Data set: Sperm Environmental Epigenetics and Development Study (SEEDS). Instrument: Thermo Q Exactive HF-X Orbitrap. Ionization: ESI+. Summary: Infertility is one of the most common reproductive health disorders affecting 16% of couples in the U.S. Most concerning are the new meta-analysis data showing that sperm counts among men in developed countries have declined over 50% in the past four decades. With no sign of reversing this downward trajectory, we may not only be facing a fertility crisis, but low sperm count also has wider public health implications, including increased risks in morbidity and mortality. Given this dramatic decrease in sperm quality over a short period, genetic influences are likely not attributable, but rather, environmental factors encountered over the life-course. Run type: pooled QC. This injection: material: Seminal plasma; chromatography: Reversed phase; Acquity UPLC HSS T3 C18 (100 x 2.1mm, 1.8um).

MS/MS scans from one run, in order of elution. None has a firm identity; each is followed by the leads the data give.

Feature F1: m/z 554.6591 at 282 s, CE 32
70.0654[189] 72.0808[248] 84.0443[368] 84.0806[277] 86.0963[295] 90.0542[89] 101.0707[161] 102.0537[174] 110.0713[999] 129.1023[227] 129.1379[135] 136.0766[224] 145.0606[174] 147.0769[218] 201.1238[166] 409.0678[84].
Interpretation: Low-mass fragments fit 147.0769 C5H11N2O3+, 145.0606 C5H9N2O3+, 129.1023 C6H13N2O+, 110.0713 C5H8N3+, 101.0707 C4H9N2O+, 86.0963 C5H12N+, 84.0806 C5H10N+, 84.0443 C4H6NO+, 72.0808 C4H10N+, 70.0654 C4H8N+. The spectrum may be mixed.

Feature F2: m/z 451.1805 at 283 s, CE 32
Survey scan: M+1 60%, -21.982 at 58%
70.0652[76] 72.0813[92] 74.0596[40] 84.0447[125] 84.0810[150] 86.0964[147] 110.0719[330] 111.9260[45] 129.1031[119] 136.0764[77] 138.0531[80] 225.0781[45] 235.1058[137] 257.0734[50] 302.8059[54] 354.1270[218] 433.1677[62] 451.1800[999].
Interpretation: Low-mass fragments fit 136.0764 C8H10NO+, 86.0964 C5H12N+, 84.0810 C5H10N+, 84.0447 C4H6NO+, 74.0596 C3H8NO+, 72.0813 C4H10N+, 70.0652 C4H8N+.

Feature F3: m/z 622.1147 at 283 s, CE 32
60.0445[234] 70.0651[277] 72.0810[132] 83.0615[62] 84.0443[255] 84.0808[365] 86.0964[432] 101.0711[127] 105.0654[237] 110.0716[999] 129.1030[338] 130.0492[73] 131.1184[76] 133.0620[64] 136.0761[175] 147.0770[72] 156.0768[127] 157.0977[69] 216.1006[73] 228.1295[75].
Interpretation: Low-mass fragments fit 157.0977 C7H13N2O2+, 156.0768 C6H10N3O2+, 147.0770 C5H11N2O3+, 136.0761 C8H10NO+, 131.1184 C6H15N2O+, 110.0716 C5H8N3+, 105.0654 C3H9N2O2+, 101.0711 C4H9N2O+, 86.0964 C5H12N+, 84.0808 C5H10N+, 84.0443 C4H6NO+, 72.0810 C4H10N+, 70.0651 C4H8N+, 60.0445 C2H6NO+. The spectrum may be mixed.

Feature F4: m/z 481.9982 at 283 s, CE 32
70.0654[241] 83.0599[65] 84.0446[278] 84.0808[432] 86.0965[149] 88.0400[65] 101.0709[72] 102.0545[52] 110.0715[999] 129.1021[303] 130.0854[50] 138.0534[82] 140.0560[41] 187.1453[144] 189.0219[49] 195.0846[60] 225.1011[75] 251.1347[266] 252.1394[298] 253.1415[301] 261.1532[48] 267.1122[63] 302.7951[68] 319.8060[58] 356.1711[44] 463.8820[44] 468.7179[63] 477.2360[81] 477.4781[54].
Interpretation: Low-mass fragments fit 129.1021 C6H13N2O+, 110.0715 C5H8N3+, 102.0545 C4H8NO2+, 101.0709 C4H9N2O+, 88.0400 C3H6NO2+, 86.0965 C5H12N+, 84.0808 C5H10N+, 84.0446 C4H6NO+, 83.0599 C4H7N2+, 70.0654 C4H8N+. The spectrum may be mixed.

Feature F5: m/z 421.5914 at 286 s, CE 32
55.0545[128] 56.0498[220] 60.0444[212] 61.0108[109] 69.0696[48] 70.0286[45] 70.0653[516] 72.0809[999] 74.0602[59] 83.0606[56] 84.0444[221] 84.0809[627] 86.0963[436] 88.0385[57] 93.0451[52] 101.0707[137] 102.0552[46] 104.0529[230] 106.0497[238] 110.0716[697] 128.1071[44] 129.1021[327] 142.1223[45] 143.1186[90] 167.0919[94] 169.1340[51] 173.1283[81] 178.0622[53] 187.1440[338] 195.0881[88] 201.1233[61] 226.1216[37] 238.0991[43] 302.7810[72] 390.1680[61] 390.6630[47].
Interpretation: Low-mass fragments fit 173.1283 C8H17N2O2+, 169.1340 C9H17N2O+, 167.0919 C6H15O5+, 143.1186 C7H15N2O+, 129.1021 C6H13N2O+, 110.0716 C5H8N3+, 106.0497 C3H8NO3+, 101.0707 C4H9N2O+, 93.0451 C5H5N2+, 86.0963 C5H12N+, 84.0809 C5H10N+, 84.0444 C4H6NO+, 83.0606 C4H7N2+, 74.0602 C3H8NO+, 72.0809 C4H10N+, 70.0653 C4H8N+, 60.0444 C2H6NO+, 56.0498 C3H6N+, 55.0545 C4H7+.

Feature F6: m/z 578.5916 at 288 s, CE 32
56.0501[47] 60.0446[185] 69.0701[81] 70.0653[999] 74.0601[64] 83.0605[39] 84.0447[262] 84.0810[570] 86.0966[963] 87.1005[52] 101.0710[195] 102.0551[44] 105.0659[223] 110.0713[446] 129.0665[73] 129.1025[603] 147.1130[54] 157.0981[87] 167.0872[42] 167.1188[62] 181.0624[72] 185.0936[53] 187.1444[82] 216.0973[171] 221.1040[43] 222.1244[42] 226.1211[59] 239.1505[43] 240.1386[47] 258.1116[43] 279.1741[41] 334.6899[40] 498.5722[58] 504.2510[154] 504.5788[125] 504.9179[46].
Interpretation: Low-mass fragments fit 147.1130 C6H15N2O2+, 129.1025 C6H13N2O+, 129.0665 C5H9N2O2+, 110.0713 C5H8N3+, 105.0659 C3H9N2O2+, 101.0710 C4H9N2O+, 86.0966 C5H12N+, 84.0810 C5H10N+, 84.0447 C4H6NO+, 74.0601 C3H8NO+, 70.0653 C4H8N+, 69.0701 C5H9+, 60.0446 C2H6NO+.

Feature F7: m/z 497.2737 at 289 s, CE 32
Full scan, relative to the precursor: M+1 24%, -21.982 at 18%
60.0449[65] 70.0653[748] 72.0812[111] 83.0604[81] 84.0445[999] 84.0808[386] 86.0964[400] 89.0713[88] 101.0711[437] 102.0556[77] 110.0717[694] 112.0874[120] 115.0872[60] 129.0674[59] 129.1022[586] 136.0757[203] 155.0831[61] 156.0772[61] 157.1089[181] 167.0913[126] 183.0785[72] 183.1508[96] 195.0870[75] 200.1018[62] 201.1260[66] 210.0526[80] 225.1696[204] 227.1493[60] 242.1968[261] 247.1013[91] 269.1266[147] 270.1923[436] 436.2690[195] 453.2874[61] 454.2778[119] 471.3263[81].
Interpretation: Tentative formulas, best first: C25H38N4NaO5+ 0.18. Low-mass fragments fit 157.1089 C6H13N4O+, 156.0772 C6H10N3O2+, 136.0757 C8H10NO+, 129.1022 C6H13N2O+, 115.0872 C5H11N2O+, 112.0874 C5H10N3+, 110.0717 C5H8N3+, 102.0556 C4H8NO2+, 101.0711 C4H9N2O+, 89.0713 C3H9N2O+, 86.0964 C5H12N+, 84.0808 C5H10N+, 84.0445 C4H6NO+, 83.0604 C4H7N2+, 72.0812 C4H10N+, 70.0653 C4H8N+, 60.0449 C2H6NO+.

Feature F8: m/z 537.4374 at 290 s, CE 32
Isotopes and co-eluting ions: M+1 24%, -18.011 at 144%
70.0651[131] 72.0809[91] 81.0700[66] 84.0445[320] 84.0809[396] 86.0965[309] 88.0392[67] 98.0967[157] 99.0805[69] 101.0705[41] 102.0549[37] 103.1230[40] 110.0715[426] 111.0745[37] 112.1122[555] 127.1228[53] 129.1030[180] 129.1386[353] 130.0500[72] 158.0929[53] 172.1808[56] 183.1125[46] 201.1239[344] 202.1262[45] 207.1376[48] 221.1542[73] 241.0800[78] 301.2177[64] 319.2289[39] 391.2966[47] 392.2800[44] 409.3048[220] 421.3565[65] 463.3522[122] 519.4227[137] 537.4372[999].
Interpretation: Tentative formulas, best first: C30H57N4O4+ 0.16. Low-mass fragments fit 172.1808 C9H22N3+, 158.0929 C6H12N3O2+, 130.0500 C5H8NO3+, 129.1386 C7H17N2+, 127.1228 C7H15N2+, 112.1122 C7H14N+, 110.0715 C5H8N3+, 103.1230 C5H15N2+, 102.0549 C4H8NO2+, 101.0705 C4H9N2O+, 99.0805 C6H11O+, 98.0967 C6H12N+, 88.0392 C3H6NO2+, 86.0965 C5H12N+, 84.0809 C5H10N+, 84.0445 C4H6NO+, 81.0700 C6H9+, 72.0809 C4H10N+, 70.0651 C4H8N+.
